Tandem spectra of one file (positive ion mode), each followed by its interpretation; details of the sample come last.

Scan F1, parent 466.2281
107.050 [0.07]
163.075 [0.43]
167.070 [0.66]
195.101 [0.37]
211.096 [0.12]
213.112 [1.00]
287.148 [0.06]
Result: Low-mass fragments fit 107.050 C7H7O+. Retention 2.1 min.

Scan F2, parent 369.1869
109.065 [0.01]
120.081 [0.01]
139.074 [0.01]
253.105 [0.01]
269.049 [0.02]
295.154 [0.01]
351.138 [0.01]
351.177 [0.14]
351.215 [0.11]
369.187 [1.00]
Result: Low-mass fragments fit 120.081 C8H10N+, 109.065 C7H9O+. Retention 2.1 min.

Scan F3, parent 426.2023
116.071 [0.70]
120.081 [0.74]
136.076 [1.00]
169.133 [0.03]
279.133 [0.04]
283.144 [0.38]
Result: Low-mass fragments fit 136.076 C8H10NO+, 120.081 C8H10N+, 116.071 C5H10NO2+. Often a marker: 136.076 (tyrosine immonium), 120.081 (phenylalanine immonium); isomers are possible. Retention 2.2 min.

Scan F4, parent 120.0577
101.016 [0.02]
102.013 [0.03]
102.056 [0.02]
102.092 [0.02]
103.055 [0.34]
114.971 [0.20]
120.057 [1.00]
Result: Low-mass fragments fit 103.055 C8H7+. Retention 2.2 min.

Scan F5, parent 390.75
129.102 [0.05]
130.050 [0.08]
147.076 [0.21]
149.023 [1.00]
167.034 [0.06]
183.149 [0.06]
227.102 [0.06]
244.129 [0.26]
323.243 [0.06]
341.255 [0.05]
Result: Low-mass fragments fit 147.076 C5H11N2O3+, 130.050 C5H8NO3+, 129.102 C6H13N2O+. Retention 2.2 min.

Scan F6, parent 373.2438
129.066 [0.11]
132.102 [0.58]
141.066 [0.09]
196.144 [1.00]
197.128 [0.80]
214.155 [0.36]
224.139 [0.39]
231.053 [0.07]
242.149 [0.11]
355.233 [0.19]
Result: Low-mass fragments fit 141.066 C6H9N2O2+, 132.102 C6H14NO2+, 129.066 C5H9N2O2+. Retention 2.2 min.

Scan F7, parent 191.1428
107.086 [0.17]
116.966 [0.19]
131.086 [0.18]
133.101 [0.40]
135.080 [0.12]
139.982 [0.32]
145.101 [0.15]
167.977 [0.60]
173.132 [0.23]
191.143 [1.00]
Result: Low-mass fragments fit 173.132 C13H17+, 133.101 C10H13+, 131.086 C10H11+. Retention 2.2 min.

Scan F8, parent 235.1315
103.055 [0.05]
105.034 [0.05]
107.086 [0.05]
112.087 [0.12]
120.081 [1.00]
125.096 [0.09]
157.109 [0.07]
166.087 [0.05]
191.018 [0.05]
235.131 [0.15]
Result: Low-mass fragments fit 166.087 C9H12NO2+, 125.096 C8H13O+, 107.086 C8H11+. Retention 2.2 min.

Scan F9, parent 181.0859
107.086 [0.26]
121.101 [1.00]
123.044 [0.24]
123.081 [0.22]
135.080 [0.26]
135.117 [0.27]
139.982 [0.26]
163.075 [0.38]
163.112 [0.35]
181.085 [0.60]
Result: Low-mass fragments fit 135.080 C9H11O+, 123.044 C7H7O2+, 107.086 C8H11+. Retention 2.2 min.

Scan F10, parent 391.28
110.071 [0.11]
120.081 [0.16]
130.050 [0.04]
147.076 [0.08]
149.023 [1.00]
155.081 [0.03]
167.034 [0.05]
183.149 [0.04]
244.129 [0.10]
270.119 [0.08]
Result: Low-mass fragments fit 147.076 C5H11N2O3+, 120.081 C8H10N+. Often a marker: 120.081 (phenylalanine immonium); isomers are possible. Retention 2.2 min.

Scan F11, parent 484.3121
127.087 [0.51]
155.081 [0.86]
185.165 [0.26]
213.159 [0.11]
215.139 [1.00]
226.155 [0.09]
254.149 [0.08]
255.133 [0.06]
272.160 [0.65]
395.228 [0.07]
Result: Low-mass fragments fit 155.081 C7H11N2O2+, 127.087 C6H11N2O+. Retention 2.3 min.

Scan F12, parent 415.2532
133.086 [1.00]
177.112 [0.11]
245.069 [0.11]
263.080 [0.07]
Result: Low-mass fragments fit 133.086 C6H13O3+. Often a marker: 133.086 (polyethylene glycol unit); isomers are possible. Retention 2.3 min.

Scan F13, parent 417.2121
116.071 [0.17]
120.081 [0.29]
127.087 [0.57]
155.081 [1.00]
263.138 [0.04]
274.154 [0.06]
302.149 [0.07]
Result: Low-mass fragments fit 155.081 C7H11N2O2+, 127.087 C6H11N2O+, 120.081 C8H10N+. Often a marker: 120.081 (phenylalanine immonium); isomers are possible. Retention 2.3 min.

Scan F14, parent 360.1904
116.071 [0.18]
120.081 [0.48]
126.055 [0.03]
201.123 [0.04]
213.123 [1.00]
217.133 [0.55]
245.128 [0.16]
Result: Low-mass fragments fit 120.081 C8H10N+, 116.071 C5H10NO2+. Often a marker: 120.081 (phenylalanine immonium); isomers are possible. Retention 2.3 min.

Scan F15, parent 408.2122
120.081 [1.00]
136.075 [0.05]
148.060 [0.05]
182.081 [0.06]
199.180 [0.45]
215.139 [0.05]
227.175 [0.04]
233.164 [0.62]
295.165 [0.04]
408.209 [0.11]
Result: Low-mass fragments fit 120.081 C8H10N+. Often a marker: 120.081 (phenylalanine immonium); isomers are possible. Retention 2.4 min.

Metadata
Organisms in the study include: Homo sapiens, Felis catus
Mass spectrometer: qExactive
Run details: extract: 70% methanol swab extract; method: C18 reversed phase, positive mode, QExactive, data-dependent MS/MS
Data set: Fermentation Festival Samples GNPS
Keywords: Fermentation
